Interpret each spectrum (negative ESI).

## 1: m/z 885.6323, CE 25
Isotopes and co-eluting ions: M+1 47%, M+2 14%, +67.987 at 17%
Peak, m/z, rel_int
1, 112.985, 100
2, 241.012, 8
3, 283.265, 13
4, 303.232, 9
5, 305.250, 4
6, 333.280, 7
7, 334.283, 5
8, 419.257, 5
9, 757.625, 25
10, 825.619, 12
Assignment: Tentative composition C46H91N2NaO10P-. This ion alone may not settle the call. Observed at 11.4 min.
Assigned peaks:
  m/z 333.280 C22H37O2-
  m/z 303.232 C20H31O2-
  m/z 283.265 C18H35O2-
  m/z 112.985 C2H2NaO4-

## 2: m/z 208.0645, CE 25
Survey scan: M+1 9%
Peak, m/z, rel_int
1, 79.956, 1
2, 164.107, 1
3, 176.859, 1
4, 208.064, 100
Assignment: Tentative composition C7H14NO4S-. A better scan would help confirm this. Observed at 11.2 min.

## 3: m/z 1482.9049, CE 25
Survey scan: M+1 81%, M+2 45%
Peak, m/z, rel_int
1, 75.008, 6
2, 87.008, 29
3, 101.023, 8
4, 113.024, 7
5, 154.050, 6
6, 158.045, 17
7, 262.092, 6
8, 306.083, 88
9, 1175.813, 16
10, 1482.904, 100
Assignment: [M-H]- of C73H133N3O27; a weak lead is CCCCCCCCCCCCCC=CC(O)C(COC1OC(CO)C(OC2OC(CO)C(OC3OC(CO)C(O)C(O)C3NC(C)=O)C(OC3(C(=O)O)CC(O)C(NC(=O)CO)C(C(O)C(O)CO)O3)C2O)C(O)C1O)NC(=O)CCCCCCCCCCCCCCCCCCCCCCC or something close to it. Observed at 11.3 min.
Assigned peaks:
  m/z 1482.904 precursor
  m/z 1175.813 C62H115N2O18-
  m/z 306.083 C11H16NO9-
  m/z 262.092 C10H16NO7-
  m/z 158.045 C6H8NO4-
  m/z 154.050 C7H8NO3-
  m/z 113.024 C5H5O3-
Chance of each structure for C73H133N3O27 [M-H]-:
  CCCCCCCCCCCCCC=CC(O)C(COC1OC(CO)C(OC2OC(CO)C(OC3OC(CO)C(O)C(O)C3NC(C)=O)C(OC3(C(=O)O)CC(O)C(NC(=O)CO)C(C(O)C(O)CO)O3)C2O)C(O)C1O)NC(=O)CCCCCCCCCCCCCCCCCCCCCCC: 18%
  none of these: 82%

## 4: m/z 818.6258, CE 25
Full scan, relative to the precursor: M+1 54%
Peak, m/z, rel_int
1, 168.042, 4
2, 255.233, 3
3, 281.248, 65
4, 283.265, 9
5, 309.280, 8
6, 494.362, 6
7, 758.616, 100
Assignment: Composition C45H89NO9P-; not identified further. Observed at 11.6 min.

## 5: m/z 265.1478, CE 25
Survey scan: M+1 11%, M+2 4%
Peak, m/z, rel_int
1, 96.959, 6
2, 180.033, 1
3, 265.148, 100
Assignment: Tentative composition C12H25O4S-. A better scan would help confirm this. Observed at 11.6 min.

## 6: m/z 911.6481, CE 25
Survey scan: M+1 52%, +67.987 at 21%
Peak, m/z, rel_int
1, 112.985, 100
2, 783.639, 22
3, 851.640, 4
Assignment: Tentative composition C48H93N2NaO10P-. This ion alone may not settle the call. Observed at 11.3 min.
Assigned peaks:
  m/z 783.639 C45H88N2O6P-
  m/z 112.985 C2H2NaO4-

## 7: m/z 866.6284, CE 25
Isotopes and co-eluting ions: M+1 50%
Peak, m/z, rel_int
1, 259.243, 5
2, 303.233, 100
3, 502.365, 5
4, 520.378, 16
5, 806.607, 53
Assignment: Tentatively the lipid PC O-40:5 (C48H88NO7P, [M+HCOO]-). Observed at 11.4 min.
Assigned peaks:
  m/z 806.607 C47H85NO7P-
  m/z 520.378 C27H55NO6P-
  m/z 502.365 C27H53NO5P-
  m/z 303.233 C20H31O2-
  m/z 259.243 C19H31-

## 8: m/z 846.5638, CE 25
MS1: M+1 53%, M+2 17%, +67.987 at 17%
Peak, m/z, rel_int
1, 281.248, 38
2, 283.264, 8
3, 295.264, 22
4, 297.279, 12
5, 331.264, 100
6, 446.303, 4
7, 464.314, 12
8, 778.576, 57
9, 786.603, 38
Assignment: Likely the lipid PE O-40:5 (C45H82NO7P, [M-H+HCOONa]-). This ion alone may not settle the call. Observed at 11.5 min.
Assigned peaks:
  m/z 778.576 C45H81NO7P-
  m/z 331.264 C22H35O2-
  m/z 297.279 C19H37O2-
  m/z 295.264 C19H35O2-
  m/z 283.264 C18H35O2-
  m/z 281.248 C18H33O2-

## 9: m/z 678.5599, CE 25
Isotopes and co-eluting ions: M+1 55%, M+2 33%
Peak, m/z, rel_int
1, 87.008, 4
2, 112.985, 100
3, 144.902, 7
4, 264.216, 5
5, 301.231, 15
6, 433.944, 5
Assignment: Likely inorganic or metal-containing ion. Observed at 11.4 min.

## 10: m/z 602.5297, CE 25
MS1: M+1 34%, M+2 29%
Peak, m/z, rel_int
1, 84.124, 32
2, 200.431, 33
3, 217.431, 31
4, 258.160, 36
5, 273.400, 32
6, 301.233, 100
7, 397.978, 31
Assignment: Tentative composition C36H73ClNO3-. This ion alone may not settle the call. Much of the strong signal is not assigned to this ion. Observed at 11.6 min.

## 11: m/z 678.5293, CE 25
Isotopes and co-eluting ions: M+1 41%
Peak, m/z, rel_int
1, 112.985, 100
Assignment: Tentatively the lipid Cer 36:1;O2 (C36H71NO3, [M+CF3COO]-). This ion alone may not settle the call. Observed at 11.1 min.
Assigned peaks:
  m/z 112.985 C2F3O2-

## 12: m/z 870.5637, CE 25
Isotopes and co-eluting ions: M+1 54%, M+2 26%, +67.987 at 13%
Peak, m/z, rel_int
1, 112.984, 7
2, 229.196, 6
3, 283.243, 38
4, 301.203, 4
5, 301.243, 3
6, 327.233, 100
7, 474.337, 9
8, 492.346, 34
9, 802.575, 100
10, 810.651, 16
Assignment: Likely the lipid PE O-42:7 (C47H82NO7P, [M-H+HCOONa]-). This ion alone may not settle the call. Observed at 11.4 min.
Assigned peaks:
  m/z 802.575 C47H81NO7P-
  m/z 474.337 C32H44NO2-
  m/z 327.233 C22H31O2-
  m/z 283.243 C21H31-
  m/z 229.196 C17H25-

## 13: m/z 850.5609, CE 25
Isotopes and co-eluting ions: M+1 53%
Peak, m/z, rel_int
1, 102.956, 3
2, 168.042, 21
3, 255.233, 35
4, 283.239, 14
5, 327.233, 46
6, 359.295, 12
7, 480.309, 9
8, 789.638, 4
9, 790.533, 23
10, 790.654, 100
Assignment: Composition C47H81NO10P-; not identified further. Observed at 11.5 min.

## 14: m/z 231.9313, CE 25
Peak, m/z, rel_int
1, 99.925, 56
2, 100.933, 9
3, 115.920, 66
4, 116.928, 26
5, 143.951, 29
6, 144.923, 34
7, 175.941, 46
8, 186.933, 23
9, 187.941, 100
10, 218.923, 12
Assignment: Likely inorganic or metal-containing ion. Observed at 11.3 min.

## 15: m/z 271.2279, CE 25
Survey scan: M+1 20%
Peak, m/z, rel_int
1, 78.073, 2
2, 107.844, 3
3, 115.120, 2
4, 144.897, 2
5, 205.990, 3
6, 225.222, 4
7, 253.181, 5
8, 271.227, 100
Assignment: Tentative composition C16H31O3-. Observed at 11.4 min.

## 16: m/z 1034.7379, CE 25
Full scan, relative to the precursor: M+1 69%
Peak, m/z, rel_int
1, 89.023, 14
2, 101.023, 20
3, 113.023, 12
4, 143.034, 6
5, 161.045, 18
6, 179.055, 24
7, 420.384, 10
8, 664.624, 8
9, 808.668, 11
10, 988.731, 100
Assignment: Losses from the precursor: CH2O2 to 988.731. Observed at 11.4 min.

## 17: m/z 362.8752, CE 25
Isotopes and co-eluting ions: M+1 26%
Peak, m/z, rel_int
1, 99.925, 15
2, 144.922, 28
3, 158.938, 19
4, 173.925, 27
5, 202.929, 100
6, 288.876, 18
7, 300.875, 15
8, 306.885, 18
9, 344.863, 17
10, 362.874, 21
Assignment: Likely inorganic or metal-containing ion. Observed at 11.6 min.

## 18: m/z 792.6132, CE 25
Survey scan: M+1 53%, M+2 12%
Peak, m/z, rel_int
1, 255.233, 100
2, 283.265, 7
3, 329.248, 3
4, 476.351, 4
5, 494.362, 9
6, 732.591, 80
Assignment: Tentatively the lipid PC O-34:0 (C42H86NO7P, [M+HCOO]-). Observed at 11.6 min.
Assigned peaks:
  m/z 732.591 C41H83NO7P-
  m/z 494.362 C25H53NO6P-
  m/z 283.265 C18H35O2-
  m/z 255.233 C16H31O2-

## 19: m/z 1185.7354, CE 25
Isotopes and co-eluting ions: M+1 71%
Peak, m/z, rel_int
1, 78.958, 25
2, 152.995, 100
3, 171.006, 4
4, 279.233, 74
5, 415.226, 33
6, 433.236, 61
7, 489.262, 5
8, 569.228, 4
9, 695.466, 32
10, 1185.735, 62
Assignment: Ion C63H111O16P2-, likely [M-H]- of C63H112O16P2; structure open. Observed at 11.0 min.
Assigned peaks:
  m/z 1185.735 precursor
  m/z 695.466 C39H68O8P-
  m/z 489.262 C24H42O8P-
  m/z 433.236 C21H38O7P-
  m/z 415.226 C21H36O6P-
  m/z 279.233 C18H31O2-
  m/z 152.995 C3H6O5P-
Chance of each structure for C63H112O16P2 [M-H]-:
  CCCCCC=CCC=CCCCCCCCC(=O)OCC(O)COP(=O)(O)OCC(O)COP(=O)(O)OCC(COC(=O)CCCCCCCC=CCC=CCCCCC)OC(=O)CCCCCCCC=CCC=CCCCCC: 43%
  1,2,2'-trilinoleoyl-,1'-monolysocardiolipin, CCCCCC=CCC=CCCCCCCCC(=O)OCC(COP(=O)(O)OCC(O)COP(=O)(O)OCC(CO)OC(=O)CCCCCCCC=CCC=CCCCCC)OC(=O)CCCCCCCC=CCC=CCCCCC: 15%
  none of these: 42%

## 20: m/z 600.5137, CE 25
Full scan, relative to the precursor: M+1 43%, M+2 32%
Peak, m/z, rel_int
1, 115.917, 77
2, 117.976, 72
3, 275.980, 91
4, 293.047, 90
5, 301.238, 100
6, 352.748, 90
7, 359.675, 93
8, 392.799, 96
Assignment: Likely inorganic or metal-containing ion. Observed at 11.1 min.

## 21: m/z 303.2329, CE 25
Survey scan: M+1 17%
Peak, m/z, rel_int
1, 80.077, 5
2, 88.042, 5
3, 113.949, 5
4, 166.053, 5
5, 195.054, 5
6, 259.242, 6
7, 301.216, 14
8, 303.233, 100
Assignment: Tentative composition C20H31O2-. Possibly formed in the source. Observed at 11.6 min.

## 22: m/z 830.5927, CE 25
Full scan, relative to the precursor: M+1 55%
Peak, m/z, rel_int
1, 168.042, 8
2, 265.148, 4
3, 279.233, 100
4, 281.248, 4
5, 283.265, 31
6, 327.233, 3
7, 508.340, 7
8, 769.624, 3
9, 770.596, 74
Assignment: Tentatively the lipid PC 36:2 (C44H84NO8P, [M+HCOO]-). Observed at 11.2 min.
Assigned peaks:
  m/z 508.340 C25H51NO7P-
  m/z 283.265 C18H35O2-
  m/z 281.248 C18H33O2-
  m/z 279.233 C18H31O2-
  m/z 168.042 C4H11NO4P-

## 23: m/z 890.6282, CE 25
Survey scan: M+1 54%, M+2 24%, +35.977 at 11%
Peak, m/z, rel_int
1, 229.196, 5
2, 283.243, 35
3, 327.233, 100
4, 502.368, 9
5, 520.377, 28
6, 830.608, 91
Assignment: Tentatively the lipid PC O-42:7 (C50H88NO7P, [M+HCOO]-). Observed at 11.1 min.
Assigned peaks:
  m/z 830.608 C49H85NO7P-
  m/z 520.377 C27H55NO6P-
  m/z 502.368 C27H53NO5P-
  m/z 327.233 C22H31O2-
  m/z 283.243 C21H31-
  m/z 229.196 C17H25-

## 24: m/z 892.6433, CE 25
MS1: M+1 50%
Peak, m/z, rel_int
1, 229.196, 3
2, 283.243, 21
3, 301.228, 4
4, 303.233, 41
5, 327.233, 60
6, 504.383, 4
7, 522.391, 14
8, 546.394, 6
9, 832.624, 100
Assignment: Likely the lipid PC O-42:6 (C50H90NO7P, [M+HCOO]-). Observed at 11.4 min.
Assigned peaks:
  m/z 832.624 C49H87NO7P-
  m/z 546.394 C29H57NO6P-
  m/z 522.391 C27H57NO6P-
  m/z 504.383 C27H55NO5P-
  m/z 327.233 C22H31O2-
  m/z 303.233 C20H31O2-
  m/z 283.243 C21H31-

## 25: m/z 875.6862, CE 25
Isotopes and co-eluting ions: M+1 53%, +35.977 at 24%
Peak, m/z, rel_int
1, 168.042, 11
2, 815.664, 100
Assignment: Likely the lipid SM 42:1;O3 (C47H95N2O7P, [M+HCOO]-). Observed at 11.5 min.
Assigned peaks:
  m/z 815.664 C46H92N2O7P-
  m/z 168.042 C4H11NO4P-

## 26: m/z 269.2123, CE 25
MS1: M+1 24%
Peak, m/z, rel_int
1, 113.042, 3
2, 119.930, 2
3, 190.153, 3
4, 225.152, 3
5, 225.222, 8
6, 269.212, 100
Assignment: Tentative composition C16H29O3-. Observed at 11.5 min.

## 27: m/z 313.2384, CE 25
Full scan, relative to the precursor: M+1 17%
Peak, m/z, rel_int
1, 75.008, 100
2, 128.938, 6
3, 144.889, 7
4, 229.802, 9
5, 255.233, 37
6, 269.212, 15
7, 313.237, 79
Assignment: Ion C18H33O4-, likely [M-H]- of C18H34O4; structure open. Observed at 11.5 min.

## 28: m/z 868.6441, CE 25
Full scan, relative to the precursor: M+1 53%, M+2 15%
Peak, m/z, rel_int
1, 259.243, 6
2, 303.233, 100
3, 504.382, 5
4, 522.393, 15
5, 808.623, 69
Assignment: Likely the lipid PC O-40:4 (C48H90NO7P, [M+HCOO]-). Observed at 11.6 min.
Assigned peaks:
  m/z 808.623 C47H87NO7P-
  m/z 522.393 C27H57NO6P-
  m/z 504.382 C27H55NO5P-
  m/z 303.233 C20H31O2-
  m/z 259.243 C19H31-

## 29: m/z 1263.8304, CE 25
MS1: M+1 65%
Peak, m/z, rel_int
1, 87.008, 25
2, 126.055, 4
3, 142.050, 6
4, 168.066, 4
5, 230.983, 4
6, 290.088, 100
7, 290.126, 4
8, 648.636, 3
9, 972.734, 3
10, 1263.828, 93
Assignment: Ion C65H119N2O21-, likely [M-H]- of C65H120N2O21; structure open. Class: Sphingolipids. Observed at 11.5 min.
Assigned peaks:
  m/z 1263.828 precursor
  m/z 290.088 C11H16NO8-
Chance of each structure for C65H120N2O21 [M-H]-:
  GM3 d18:1/24:0, CCCCCCCCCCCCCC=CC(O)C(COC1OC(CO)C(OC2OC(CO)C(O)C(OC3(C(=O)O)CC(O)C(NC(C)=O)C(C(O)C(O)CO)O3)C2O)C(O)C1O)NC(=O)CCCCCCCCCCCCCCCCCCCCCCC: 28%
  GM3 d20:1/22:0, CCCCCCCCCCCCCCCC=CC(O)C(COC1OC(CO)C(OC2OC(CO)C(O)C(OC3(C(=O)O)CC(O)C(NC(C)=O)C(C(O)C(O)CO)O3)C2O)C(O)C1O)NC(=O)CCCCCCCCCCCCCCCCCCCCC: 10%
  none of these: 62%

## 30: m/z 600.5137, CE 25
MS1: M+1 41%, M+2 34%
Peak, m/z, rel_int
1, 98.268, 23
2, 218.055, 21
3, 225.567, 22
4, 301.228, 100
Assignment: Composition C36H71ClNO3-; not identified further. This ion alone may not settle the call. Observed at 11.3 min.

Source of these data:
Species: Mus musculus
MS platform: Thermo Q Exactive Plus Orbitrap
Study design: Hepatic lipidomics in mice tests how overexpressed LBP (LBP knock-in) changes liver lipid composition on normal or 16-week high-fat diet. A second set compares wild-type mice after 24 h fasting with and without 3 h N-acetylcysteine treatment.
Genotype: wild type
Treatment: 24 h fasting then N-acetylcysteine
Time: 3 h NAC
Method: negative mode, reversed phase C18
Material: liver
Title: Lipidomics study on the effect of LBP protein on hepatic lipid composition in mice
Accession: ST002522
